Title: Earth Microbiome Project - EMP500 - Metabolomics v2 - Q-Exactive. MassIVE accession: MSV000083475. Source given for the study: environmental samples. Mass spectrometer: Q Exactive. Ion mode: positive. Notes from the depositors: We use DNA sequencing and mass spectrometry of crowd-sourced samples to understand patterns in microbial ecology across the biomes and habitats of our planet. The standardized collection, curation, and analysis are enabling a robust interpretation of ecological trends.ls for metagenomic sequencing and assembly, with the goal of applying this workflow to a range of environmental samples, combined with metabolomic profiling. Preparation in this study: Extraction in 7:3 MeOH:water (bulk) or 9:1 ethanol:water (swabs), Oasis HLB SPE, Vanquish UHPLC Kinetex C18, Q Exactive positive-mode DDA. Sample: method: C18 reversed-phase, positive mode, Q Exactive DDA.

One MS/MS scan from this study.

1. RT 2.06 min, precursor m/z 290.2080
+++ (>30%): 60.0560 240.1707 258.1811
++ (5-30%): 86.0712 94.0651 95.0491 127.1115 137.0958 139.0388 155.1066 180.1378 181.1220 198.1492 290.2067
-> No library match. Formula: undetermined. Losses from the precursor: CH4O to 258.1811. Low-mass fragments fit 155.1066 C9H15O2+, 137.0958 C9H13O+, 127.1115 C8H15O+, 95.0491 C6H7O+, 94.0651 C6H8N+, 86.0712 C3H8N3+.
